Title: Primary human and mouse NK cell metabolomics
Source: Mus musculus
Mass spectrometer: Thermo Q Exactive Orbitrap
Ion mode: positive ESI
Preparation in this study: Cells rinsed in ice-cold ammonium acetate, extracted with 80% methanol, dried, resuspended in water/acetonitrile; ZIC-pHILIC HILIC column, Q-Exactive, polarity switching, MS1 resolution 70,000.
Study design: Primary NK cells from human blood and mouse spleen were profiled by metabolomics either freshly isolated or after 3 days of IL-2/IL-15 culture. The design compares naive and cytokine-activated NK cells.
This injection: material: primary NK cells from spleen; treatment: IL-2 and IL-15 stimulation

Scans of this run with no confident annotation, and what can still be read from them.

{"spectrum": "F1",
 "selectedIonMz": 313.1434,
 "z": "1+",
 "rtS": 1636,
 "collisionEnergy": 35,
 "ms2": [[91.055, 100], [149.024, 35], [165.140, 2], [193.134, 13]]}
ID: [M+H]+ of C19H20O4; probably Benzyl butyl phthalate, CCCCOC(=O)c1ccccc1C(=O)OCc1ccccc1 or a near isomer. Class: Benzene and substituted derivatives.
Chance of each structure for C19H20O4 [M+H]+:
  Benzyl butyl phthalate, CCCCOC(=O)c1ccccc1C(=O)OCc1ccccc1: 0.86
  not listed: 0.14
Fragment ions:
  91.055 = C7H7+
  149.024 = C8H5O3+

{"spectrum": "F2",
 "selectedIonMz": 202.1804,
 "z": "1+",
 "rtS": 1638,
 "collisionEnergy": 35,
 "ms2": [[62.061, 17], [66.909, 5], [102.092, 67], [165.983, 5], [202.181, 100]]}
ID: [M+H]+ of C11H23NO2, probably 4-Hydroxy-1-(2-hydroxyethyl)-2,2,6,6-tetramethylpiperidine, CC1(C)CC(O)CC(C)(C)N1CCO.
Chance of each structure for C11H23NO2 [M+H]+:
  4-Hydroxy-1-(2-hydroxyethyl)-2,2,6,6-tetramethylpiperidine, CC1(C)CC(O)CC(C)(C)N1CCO: 0.81
  not listed: 0.19
Fragment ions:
  62.061 = C2H8NO+
  102.092 = C5H12NO+
  202.181 = C11H24NO2+ (precursor)

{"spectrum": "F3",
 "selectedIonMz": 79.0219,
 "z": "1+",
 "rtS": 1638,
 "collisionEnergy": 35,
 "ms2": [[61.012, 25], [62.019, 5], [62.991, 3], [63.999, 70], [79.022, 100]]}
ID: [M+H]+ of C2H6OS; a weak lead is Dimethyl sulfoxide, C[S+](C)[O-] or something close to it.
Chance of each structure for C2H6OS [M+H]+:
  Dimethyl sulfoxide, C[S+](C)[O-]: 0.09
  2-Mercaptoethanol, OCCS: 0.04
  not listed: 0.87
Fragment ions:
  61.012 = C2H5S+
  79.022 = C2H7OS+ (precursor)

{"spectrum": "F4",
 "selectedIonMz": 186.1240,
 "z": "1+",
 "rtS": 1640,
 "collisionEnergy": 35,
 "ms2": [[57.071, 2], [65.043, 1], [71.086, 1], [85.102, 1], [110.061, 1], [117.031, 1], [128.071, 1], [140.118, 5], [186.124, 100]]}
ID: Best ion formula, uncertain: C8H16N3O2+.
Fragment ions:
  57.071 = C4H9+
  71.086 = C5H11+
  85.102 = C6H13+
  110.061 = C6H8NO+
  128.071 = C6H10NO2+
  140.118 = C7H14N3+
  186.124 = C8H16N3O2+ (precursor)

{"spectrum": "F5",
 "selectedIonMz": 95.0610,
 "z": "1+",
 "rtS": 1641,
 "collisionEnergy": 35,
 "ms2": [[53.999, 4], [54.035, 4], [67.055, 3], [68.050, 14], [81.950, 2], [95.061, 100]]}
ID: C5H7N2+; most likely C5H6N2 as [M+H]+. No structure assigned.
Chance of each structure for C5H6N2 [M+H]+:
  2-methylpyrazine, Cc1cnccn1: 0.34
  3-Pyridinamine, Nc1cccnc1: 0.04
  1-Vinylimidazole, C=Cn1ccnc1: 0.04
  not listed: 0.58
Fragment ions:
  54.035 = C3H4N+
  68.050 = C4H6N+
  95.061 = C5H7N2+ (precursor)

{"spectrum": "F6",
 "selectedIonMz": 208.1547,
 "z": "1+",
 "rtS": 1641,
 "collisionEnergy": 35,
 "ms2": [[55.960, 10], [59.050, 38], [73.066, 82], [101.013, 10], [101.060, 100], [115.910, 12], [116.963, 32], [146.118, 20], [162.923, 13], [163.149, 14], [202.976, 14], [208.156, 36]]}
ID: Best ion formula, uncertain: C9H22NO4+.
Fragment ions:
  59.050 = C3H7O+
  73.066 = C4H9O+
  101.060 = C5H9O2+
  208.156 = C9H22NO4+ (precursor)

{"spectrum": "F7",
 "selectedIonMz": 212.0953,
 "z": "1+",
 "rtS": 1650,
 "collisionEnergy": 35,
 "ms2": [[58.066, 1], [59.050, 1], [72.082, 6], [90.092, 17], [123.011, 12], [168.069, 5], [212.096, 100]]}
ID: Ion formula C7H18NO4S+; adduct and structure open. Class: Organic sulfonic acids and derivatives.
Chance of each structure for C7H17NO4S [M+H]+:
  C[N+](C)(CCO)CCCS(=O)(=O)[O-]: 0.30
  not listed: 0.70
Fragment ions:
  72.082 = C4H10N+
  90.092 = C4H12NO+
  123.011 = C3H7O3S+
  168.069 = C5H14NO3S+
  212.096 = C7H18NO4S+ (precursor)

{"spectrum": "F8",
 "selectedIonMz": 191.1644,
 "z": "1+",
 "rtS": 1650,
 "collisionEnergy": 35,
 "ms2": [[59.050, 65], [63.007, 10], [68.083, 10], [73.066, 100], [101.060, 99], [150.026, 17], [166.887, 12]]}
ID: Best ion formula, uncertain: C10H23O3+. The spectrum may be mixed.
Fragment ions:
  59.050 = C3H7O+
  63.007 = CH3O3+
  73.066 = C4H9O+
  101.060 = C5H9O2+

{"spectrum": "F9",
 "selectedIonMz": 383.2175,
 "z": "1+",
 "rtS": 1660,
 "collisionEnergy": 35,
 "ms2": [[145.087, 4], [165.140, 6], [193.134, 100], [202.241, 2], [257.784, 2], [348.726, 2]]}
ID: Ranked ion formulas (unconfirmed): C19H31N2O6+ (71% of fragment height); C17H36O7P+ (78% of fragment height).

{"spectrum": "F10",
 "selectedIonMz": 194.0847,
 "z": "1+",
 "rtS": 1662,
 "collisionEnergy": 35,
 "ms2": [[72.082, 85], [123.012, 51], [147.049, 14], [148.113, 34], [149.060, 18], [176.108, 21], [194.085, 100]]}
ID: C7H16NO3S+; most likely C7H17NO4S as [M+H-H2O]+. No structure assigned. This scan alone may not settle the call. The spectrum may be mixed.
Chance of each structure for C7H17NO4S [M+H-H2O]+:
  3-[2-hydroxypropyl(methyl)amino]propane-1-sulfonic acid, CC(O)CN(C)CCCS(=O)(=O)O: 0.32
  not listed: 0.68
Fragment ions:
  72.082 = C4H10N+
  123.012 = C3H7O3S+
  147.049 = C6H11O2S+
  194.085 = C7H16NO3S+ (precursor)

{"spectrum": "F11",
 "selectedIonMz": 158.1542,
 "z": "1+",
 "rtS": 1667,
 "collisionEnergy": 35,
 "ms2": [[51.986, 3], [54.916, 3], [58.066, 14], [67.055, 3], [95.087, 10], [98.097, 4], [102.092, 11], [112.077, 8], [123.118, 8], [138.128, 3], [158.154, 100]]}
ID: Best ion formula, uncertain: C9H20NO+.
Chance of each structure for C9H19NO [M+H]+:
  2,2,6,6-Tetramethyl-4-piperidinol, CC1(C)CC(O)CC(C)(C)N1: 0.32
  not listed: 0.68
Fragment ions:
  58.066 = C3H8N+
  67.055 = C5H7+
  95.087 = C7H11+
  98.097 = C6H12N+
  102.092 = C5H12NO+
  123.118 = C9H15+
  158.154 = C9H20NO+ (precursor)

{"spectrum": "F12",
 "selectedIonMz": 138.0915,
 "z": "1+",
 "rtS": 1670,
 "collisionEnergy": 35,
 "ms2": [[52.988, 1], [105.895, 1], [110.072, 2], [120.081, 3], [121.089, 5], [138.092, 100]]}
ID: C8H12NO+; most likely C8H11NO as [M+H]+. No structure assigned.
Chance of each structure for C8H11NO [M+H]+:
  N-(2-ethenylcyclohex-2-en-1-ylidene)hydroxylamine, C=CC1=CCCCC1=NO: 0.08
  N-(2,6-dimethylphenyl)hydroxylamine, Cc1cccc(C)c1NO: 0.04
  N-methyl-N-(2-methylphenyl)hydroxylamine, Cc1ccccc1N(C)O: 0.03
  not listed: 0.85
Fragment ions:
  120.081 = C8H10N+
  138.092 = C8H12NO+ (precursor)

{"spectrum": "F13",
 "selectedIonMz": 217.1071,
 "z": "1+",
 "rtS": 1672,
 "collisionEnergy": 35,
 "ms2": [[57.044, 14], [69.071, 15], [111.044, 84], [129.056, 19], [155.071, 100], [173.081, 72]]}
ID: [M+H]+ of C10H16O5; a weak lead is Lactone G (AA-DEG), O=C1CCCCC(=O)OCCOCCO1 or something close to it.
Chance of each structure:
  Lactone G (AA-DEG), O=C1CCCCC(=O)OCCOCCO1 as [M+H]+: 0.33
  bis(2-hydroxyethyl) hexanedioate, O=C(CCCCC(=O)OCCO)OCCO as [M+H-H2O]+: 0.07
  6-[2-(2-hydroxyethoxy)ethoxy]-6-oxohexanoic acid, O=C(O)CCCCC(=O)OCCOCCO as [M+H-H2O]+: 0.06
  not listed: 0.54
Fragment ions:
  69.071 = C5H9+
  111.044 = C6H7O2+
  129.056 = C6H9O3+
  155.071 = C8H11O3+
  173.081 = C8H13O4+

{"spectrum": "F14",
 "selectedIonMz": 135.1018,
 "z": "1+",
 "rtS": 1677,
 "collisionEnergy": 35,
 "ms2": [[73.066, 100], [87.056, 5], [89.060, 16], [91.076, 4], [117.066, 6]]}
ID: Tentatively 2-(2-Ethoxyethoxy)ethanol, CCOCCOCCO (C6H14O3, [M+H]+). Class: Organooxygen compounds.
Chance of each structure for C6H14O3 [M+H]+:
  2-(2-Ethoxyethoxy)ethanol, CCOCCOCCO: 0.60
  not listed: 0.40
Fragment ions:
  73.066 = C4H9O+
  89.060 = C4H9O2+
  91.076 = C4H11O2+

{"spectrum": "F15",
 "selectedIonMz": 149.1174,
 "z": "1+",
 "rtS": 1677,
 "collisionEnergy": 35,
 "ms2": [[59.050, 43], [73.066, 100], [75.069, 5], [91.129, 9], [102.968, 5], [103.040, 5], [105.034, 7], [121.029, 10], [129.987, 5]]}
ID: Best ion formula, uncertain: C7H17O3+. The call may need more than this one scan.
Chance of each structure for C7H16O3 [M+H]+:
  1-(1-methoxypropan-2-yloxy)propan-2-ol, COCC(C)OCC(C)O: 0.15
  not listed: 0.85
Fragment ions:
  59.050 = C3H7O+
  73.066 = C4H9O+

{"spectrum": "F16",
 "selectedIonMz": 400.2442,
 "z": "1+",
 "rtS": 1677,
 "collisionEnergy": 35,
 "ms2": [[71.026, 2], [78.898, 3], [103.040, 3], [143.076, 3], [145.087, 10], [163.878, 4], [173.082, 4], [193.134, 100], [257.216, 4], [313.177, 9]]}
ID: Ranked ion formulas (unconfirmed): C19H34N3O6+ (76% of fragment height).

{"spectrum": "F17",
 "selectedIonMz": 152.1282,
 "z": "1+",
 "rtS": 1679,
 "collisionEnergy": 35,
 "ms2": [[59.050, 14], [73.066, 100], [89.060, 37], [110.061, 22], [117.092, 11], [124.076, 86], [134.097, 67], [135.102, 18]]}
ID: [M+NH4]+ of C6H14O3; a weak lead is 2-(2-Ethoxyethoxy)ethanol, CCOCCOCCO or something close to it.

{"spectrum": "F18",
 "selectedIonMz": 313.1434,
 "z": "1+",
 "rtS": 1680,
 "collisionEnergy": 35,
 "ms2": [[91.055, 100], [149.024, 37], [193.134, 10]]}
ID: [M+H]+ of C19H20O4; probably Benzyl butyl phthalate, CCCCOC(=O)c1ccccc1C(=O)OCc1ccccc1 or a near isomer. Class: Benzene and substituted derivatives.
Chance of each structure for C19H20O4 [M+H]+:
  Benzyl butyl phthalate, CCCCOC(=O)c1ccccc1C(=O)OCc1ccccc1: 0.86
  not listed: 0.14
Fragment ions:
  91.055 = C7H7+
  149.024 = C8H5O3+
